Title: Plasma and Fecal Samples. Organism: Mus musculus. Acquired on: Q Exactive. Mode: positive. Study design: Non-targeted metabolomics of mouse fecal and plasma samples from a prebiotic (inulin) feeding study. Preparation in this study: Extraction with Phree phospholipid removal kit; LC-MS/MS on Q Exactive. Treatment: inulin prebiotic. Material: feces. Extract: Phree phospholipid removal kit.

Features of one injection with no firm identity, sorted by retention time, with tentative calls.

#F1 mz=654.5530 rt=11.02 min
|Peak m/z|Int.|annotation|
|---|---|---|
|81.071|10.8|C6H9+|
|83.086|28.5|C6H11+|
|85.102|66.7|C6H13+|
|87.045|14.7|C4H7O2+|
|87.081|6.0|C5H11O+|
|89.060|100.0||
|95.086|9.4|C7H11+|
|97.102|39.9|C7H13+|
|99.117|9.6|C7H15+|
|109.102|7.0|C8H13+|
|111.117|22.3|C8H15+|
|113.133|4.6|C8H17+|
|117.091|32.2|C6H13O2+|
|125.133|8.8|C9H17+|
|131.107|10.1|C7H15O2+|
|133.086|23.5||
|175.134|8.9|C9H19O3+|
|177.113|10.0||
|221.138|7.3||
|269.284|10.5|C18H37O+|
|313.311|12.3|C20H41O2+|
|357.337|19.5|C22H45O3+|
Call: [M+NH4]+ of C35H72O9; a weak lead is CCCCCCCCCCCCCCCOCC(C)OCC(C)OCC(C)OCC(C)OCCOCCOCCOCCO or something close to it. This scan alone may not settle the call.

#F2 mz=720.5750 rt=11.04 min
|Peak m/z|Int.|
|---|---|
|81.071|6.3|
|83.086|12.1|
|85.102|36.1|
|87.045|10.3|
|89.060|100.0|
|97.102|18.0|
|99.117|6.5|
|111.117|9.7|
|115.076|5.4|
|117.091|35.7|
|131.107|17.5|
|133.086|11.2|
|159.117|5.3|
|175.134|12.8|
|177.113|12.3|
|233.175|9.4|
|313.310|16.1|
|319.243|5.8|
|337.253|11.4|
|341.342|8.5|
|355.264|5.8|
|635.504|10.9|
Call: Small ions: 159.117 C12H15+, 133.086 C6H13O3+, 131.107 C7H15O2+, 117.091 C6H13O2+, 115.076 C6H11O2+, 111.117 C8H15+, 99.117 C7H15+, 97.102 C7H13+, 89.060 C4H9O2+, 87.045 C4H7O2+, 85.102 C6H13+, 83.086 C6H11+, 81.071 C6H9+. Often a marker: 89.060 (polyethylene glycol unit); isomers are possible.

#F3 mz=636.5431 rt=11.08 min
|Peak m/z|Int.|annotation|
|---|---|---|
|81.071|46.1|C6H9+|
|83.086|75.3|C6H11+|
|85.102|15.2|C6H13+|
|87.045|11.0|C4H7O2+|
|89.060|100.0||
|93.071|8.8|C7H9+|
|95.086|53.5|C7H11+|
|97.102|97.4|C7H13+|
|107.086|9.2|C8H11+|
|109.102|33.5|C8H13+|
|111.117|50.2|C8H15+|
|117.091|9.8|C6H13O2+|
|121.102|9.1|C9H13+|
|123.117|16.4|C9H15+|
|125.096|8.8|C8H13O+|
|125.133|18.2|C9H17+|
|131.107|22.5|C7H15O2+|
|133.086|11.3||
|135.117|7.9|C10H15+|
|137.133|10.5|C10H17+|
|177.113|20.3||
|339.326|25.8|C22H43O2+|
Call: Best ion formula, uncertain: C35H74NO8+. Another ion of the same compound would help confirm this.

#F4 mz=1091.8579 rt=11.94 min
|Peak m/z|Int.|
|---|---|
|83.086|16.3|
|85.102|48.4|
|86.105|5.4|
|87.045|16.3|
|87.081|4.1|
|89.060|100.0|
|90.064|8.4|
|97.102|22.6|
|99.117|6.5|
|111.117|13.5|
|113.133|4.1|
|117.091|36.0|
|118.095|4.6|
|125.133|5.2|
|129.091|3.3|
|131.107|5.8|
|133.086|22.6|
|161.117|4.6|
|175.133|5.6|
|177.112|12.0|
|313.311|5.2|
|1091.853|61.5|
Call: Small ions: 133.086 C6H13O3+, 131.107 C7H15O2+, 125.133 C9H17+, 117.091 C6H13O2+, 111.117 C8H15+, 99.117 C7H15+, 97.102 C7H13+, 89.060 C4H9O2+, 87.045 C4H7O2+, 85.102 C6H13+, 83.086 C6H11+. Often a marker: 133.086 (polyethylene glycol unit), 89.060 (polyethylene glycol unit); isomers are possible.

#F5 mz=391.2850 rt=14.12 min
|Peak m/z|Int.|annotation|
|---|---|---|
|95.086|3.7||
|105.070|3.1||
|107.086|3.3||
|133.101|3.3||
|145.101|13.4|C11H13+|
|147.117|5.3|C11H15+|
|149.024|100.0|C8H5O3+|
|149.133|4.3|C11H17+|
|159.117|7.2|C12H15+|
|161.133|3.7||
|167.034|10.8|C8H7O4+|
|199.149|3.7||
|213.164|4.9|C16H21+ (loss of C8H18O4)|
|215.180|3.1||
|309.258|28.0|C23H33+ (loss of CH6O4)|
|319.242|4.6|C24H31+ (loss of H8O4)|
|327.268|3.5||
|337.252|11.5|C24H33O+ (loss of 3 H2O)|
|355.263|35.5|C24H35O2+ (loss of 2 H2O)|
|373.274|12.5|C24H37O3+ (loss of H2O)|
Call: Likely 12-Ketolithocholic acid, CC(CCC(=O)O)C1CCC2C3CCC4CC(O)CCC4(C)C3CC(=O)C12C or a close isomer (C24H38O4, [M+H]+). Class: Steroids and steroid derivatives.
Chance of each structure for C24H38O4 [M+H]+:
12-Ketolithocholic acid, CC(CCC(=O)O)C1CCC2C3CCC4CC(O)CCC4(C)C3CC(=O)C12C (15%)
3beta-Hydroxy-11-oxo-5beta-cholan-24-oic Acid, CC(CCC(=O)O)C1CCC2C3CCC4CC(O)CCC4(C)C3C(=O)CC12C (12%)
3alpha,7beta-Dihydroxy-5beta-chol-22-en-24-oic Acid, CC(C=CC(=O)O)C1CCC2C3C(O)CC4CC(O)CCC4(C)C3CCC12C (6%)
7beta-Hydroxy-12-oxo-5beta-cholan-24-oic Acid, CC(CCC(=O)O)C1CCC2C3C(O)CC4CCCCC4(C)C3CC(=O)C12C (5%)
other (62%)

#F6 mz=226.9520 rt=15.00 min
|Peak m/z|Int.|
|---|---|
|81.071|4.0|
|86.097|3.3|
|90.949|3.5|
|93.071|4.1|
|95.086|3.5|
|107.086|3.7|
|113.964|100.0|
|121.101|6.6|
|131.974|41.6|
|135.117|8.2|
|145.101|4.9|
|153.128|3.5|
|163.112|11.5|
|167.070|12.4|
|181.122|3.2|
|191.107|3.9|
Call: Unassigned.

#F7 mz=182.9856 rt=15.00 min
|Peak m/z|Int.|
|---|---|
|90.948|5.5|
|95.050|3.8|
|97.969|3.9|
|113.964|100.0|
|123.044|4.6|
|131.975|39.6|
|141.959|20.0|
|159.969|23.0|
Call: Reads as inorganic or metal-containing ion.
